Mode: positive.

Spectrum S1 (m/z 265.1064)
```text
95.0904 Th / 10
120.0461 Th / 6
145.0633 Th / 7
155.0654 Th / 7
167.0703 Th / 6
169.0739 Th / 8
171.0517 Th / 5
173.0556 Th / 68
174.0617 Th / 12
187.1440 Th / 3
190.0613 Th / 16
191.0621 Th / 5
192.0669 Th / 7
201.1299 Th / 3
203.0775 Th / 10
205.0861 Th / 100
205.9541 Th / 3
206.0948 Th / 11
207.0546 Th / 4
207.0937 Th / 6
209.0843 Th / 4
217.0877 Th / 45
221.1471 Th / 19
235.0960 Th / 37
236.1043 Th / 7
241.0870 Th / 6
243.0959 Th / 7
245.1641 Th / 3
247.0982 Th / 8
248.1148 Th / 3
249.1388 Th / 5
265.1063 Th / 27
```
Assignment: Composition C14H17O5+; not identified further. A better scan would help confirm this. RT = 217 s.
Fragment ions: 145.0633 C10H9O+; 167.0703 C9H11O3+ (loss of C5H6O2); 190.0613 C11H10O3+•; 205.0861 C12H13O3+ (loss of C2H4O2); 206.0948 C12H14O3+•; 235.0960 C13H15O4+ (loss of CH2O); 265.1063 C14H17O5+ precursor
Structure candidates for C14H16O5 [M+H]+, most likely first: COC(=O)C1=C(O)CCc2c1ccc(OC)c2OC: 0.14; methyl 4-(3,4-dimethoxyphenyl)-5-oxopent-3-enoate, COC(=O)CC=C(C=O)c1ccc(OC)c(OC)c1: 0.04; 2-(3,4-dimethoxyphenyl)-4-methoxy-2,3-dihydropyran-6-one, COC1=CC(=O)OC(c2ccc(OC)c(OC)c2)C1: 0.03; none of these: 0.79

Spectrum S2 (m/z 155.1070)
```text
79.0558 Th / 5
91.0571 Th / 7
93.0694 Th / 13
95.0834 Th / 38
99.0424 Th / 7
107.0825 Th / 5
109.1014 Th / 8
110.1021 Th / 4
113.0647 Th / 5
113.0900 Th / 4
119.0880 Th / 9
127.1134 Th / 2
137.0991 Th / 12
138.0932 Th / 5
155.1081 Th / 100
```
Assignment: Neutral losses: CH2O2 to 109.1014. Fragments with one fitting formula: 109.1014 C8H13+, 93.0694 C7H9+. No formula scored well. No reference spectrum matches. RT = 213 s

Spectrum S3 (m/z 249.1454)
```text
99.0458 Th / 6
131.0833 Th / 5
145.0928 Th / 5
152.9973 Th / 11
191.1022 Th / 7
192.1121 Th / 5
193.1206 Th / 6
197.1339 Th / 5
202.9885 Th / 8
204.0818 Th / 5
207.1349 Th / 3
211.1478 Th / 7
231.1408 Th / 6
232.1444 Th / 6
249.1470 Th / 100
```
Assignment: Ion formula probably C13H22NaO3+. A better scan would help confirm this. RT = 208 s

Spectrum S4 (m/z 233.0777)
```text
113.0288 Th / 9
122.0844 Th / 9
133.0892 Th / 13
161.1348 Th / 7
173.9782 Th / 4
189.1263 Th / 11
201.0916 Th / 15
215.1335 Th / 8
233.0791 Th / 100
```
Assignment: Ion formula probably C11H14NaO4+. A better scan would help confirm this. RT = 203 s

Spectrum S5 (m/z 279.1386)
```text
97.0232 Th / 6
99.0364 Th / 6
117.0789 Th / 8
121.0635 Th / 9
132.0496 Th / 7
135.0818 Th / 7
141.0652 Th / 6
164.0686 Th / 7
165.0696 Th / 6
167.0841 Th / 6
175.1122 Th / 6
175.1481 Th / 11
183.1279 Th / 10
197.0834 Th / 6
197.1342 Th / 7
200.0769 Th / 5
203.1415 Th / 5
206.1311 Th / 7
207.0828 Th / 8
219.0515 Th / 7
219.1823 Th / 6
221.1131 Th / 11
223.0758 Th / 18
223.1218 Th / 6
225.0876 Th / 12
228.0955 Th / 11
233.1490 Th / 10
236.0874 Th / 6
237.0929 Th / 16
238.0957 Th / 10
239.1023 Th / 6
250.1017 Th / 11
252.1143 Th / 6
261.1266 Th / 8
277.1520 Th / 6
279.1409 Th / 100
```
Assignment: Neutral losses: H2O to 261.1266, C4H8 to 223.0758. No formula scored well. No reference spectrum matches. RT = 198 s

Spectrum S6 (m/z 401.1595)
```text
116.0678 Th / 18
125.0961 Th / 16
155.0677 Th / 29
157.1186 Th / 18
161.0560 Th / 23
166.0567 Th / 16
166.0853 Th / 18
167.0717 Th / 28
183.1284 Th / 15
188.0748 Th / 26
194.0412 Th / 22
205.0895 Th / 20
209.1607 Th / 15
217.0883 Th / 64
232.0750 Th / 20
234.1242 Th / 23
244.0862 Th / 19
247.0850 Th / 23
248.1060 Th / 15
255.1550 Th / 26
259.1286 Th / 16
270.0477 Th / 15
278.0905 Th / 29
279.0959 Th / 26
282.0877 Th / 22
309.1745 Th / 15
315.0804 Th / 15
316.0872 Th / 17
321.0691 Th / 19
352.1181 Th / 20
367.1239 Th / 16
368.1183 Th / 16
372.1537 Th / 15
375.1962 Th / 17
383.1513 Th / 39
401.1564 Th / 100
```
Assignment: Composition C22H25O7+; not identified further. A better scan would help confirm this. Much of the strong signal is not assigned to this ion. RT = 219 s

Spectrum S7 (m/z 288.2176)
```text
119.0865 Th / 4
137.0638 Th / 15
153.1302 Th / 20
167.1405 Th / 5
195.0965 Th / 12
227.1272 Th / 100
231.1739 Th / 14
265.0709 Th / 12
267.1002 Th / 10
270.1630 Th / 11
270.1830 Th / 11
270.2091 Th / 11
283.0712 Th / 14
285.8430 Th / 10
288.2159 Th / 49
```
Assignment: Ion formula probably C15H30NO4+. A better scan would help confirm this. Much of the strong signal is not assigned to this ion. RT = 222 s

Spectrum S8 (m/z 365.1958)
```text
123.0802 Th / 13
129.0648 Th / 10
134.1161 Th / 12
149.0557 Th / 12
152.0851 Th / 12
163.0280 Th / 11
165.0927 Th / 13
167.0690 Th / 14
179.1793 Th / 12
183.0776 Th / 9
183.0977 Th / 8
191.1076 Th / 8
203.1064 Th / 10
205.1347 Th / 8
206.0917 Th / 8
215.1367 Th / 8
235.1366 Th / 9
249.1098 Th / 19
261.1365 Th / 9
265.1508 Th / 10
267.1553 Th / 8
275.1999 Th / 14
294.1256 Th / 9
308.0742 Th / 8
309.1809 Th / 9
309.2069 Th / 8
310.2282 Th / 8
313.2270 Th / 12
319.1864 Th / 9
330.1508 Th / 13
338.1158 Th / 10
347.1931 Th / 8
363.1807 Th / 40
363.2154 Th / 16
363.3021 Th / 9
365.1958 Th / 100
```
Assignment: Composition C20H29O6+; not identified further. RT = 217 s

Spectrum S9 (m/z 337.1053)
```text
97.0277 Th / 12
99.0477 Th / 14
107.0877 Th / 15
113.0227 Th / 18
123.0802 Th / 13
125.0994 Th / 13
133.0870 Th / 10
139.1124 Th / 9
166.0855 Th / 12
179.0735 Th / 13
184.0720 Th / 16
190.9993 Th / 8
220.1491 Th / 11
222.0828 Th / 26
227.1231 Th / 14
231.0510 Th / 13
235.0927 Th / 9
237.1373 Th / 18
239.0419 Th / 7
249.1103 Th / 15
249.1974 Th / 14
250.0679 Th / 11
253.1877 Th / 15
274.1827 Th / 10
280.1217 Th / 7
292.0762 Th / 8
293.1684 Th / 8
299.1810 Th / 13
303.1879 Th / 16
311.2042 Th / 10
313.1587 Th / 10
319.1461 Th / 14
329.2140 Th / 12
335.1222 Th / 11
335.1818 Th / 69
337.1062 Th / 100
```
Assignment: Ion formula probably C18H18NaO5+. This ion alone may not settle the call. Much of the strong signal is not assigned to this ion. RT = 204 s

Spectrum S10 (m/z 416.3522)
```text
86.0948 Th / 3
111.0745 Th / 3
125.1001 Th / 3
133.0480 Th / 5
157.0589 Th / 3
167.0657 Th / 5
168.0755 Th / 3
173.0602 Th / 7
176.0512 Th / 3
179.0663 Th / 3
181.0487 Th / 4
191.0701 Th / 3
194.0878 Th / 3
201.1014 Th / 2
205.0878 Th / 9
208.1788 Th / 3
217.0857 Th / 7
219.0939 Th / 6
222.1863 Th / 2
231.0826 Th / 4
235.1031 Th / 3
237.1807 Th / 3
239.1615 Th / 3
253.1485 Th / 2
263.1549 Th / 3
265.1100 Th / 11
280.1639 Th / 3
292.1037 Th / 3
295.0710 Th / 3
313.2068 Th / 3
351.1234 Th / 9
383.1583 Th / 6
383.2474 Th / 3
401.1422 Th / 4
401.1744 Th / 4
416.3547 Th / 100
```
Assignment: Ion formula probably C27H46NO2+. RT = 216 s

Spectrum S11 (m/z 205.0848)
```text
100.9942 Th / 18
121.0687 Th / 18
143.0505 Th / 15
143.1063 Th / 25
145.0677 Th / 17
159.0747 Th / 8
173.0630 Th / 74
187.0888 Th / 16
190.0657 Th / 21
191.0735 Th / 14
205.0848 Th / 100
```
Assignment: Ion formula probably C12H13O3+. Much of the strong signal is not assigned to this ion. RT = 218 s

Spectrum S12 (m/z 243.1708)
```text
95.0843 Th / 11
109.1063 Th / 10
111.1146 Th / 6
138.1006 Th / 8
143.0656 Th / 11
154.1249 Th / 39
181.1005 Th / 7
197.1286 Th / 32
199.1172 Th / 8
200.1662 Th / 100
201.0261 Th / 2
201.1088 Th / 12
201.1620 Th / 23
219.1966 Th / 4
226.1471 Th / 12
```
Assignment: Ion formula probably C12H23N2O3+. A better scan would help confirm this. RT = 213 s

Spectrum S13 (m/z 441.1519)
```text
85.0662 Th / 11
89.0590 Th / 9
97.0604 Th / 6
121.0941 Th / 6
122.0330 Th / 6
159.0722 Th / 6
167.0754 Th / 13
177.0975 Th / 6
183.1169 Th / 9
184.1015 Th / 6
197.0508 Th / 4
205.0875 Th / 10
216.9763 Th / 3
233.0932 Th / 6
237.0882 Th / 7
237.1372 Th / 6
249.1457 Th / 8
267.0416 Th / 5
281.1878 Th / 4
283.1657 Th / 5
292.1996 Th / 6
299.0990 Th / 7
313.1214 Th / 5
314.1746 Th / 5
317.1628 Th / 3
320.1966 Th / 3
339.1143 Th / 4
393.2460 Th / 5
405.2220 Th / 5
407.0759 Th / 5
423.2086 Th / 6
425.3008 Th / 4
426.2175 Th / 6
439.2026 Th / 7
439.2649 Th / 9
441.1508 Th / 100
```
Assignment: Ion formula probably C22H26NaO8+. A better scan would help confirm this. RT = 218 s

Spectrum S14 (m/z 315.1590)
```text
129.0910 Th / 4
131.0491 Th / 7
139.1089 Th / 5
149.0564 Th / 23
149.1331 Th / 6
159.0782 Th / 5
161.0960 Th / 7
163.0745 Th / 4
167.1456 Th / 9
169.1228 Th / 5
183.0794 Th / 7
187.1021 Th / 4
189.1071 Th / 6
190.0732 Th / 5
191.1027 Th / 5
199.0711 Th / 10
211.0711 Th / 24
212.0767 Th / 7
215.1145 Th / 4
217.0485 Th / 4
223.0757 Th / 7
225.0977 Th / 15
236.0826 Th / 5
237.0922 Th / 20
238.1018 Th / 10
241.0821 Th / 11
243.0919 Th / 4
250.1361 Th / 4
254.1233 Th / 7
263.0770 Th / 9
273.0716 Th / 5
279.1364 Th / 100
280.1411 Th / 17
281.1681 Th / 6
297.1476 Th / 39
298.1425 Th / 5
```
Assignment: C19H23O4+; most likely C19H22O4 as [M+H]+. No structure assigned. RT = 205 s.
Fragment ions: 129.0910 C7H13O2+; 131.0491 C9H7O+; 149.1331 C11H17+; 161.0960 C11H13O+; 163.0745 C10H11O2+; 169.1228 C10H17O2+; 183.0794 C13H11O+; 217.0485 C12H9O4+ (loss of C7H14); 237.0922 C16H13O2+ (loss of C3H10O2); 279.1364 C19H19O2+ (loss of 2 H2O); 297.1476 C19H21O3+ (loss of H2O)

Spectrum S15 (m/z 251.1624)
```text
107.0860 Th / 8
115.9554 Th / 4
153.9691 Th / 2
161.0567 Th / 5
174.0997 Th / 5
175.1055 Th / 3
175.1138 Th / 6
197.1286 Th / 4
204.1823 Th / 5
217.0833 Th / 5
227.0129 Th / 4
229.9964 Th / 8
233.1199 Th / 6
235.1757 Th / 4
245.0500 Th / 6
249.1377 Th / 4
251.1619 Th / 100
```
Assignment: Ion formula probably C15H23O3+. A better scan would help confirm this. RT = 201 s

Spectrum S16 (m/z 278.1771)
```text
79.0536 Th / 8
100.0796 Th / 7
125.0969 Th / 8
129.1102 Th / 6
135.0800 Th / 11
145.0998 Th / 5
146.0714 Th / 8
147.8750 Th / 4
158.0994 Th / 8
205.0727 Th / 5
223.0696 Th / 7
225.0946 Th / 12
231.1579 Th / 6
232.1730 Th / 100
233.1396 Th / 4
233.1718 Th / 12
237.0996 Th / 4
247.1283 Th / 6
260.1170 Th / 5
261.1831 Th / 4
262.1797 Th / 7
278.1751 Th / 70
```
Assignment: Ion formula probably C16H24NO3+. A better scan would help confirm this. RT = 205 s

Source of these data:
Organism or sample type: Homo sapiens
Mass spectrometer: maXis
Preparation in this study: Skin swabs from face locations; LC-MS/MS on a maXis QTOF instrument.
Treatment: Colgate facial cleanser
Time: day 14, 24 hours after use
Material: facial skin swab
Project: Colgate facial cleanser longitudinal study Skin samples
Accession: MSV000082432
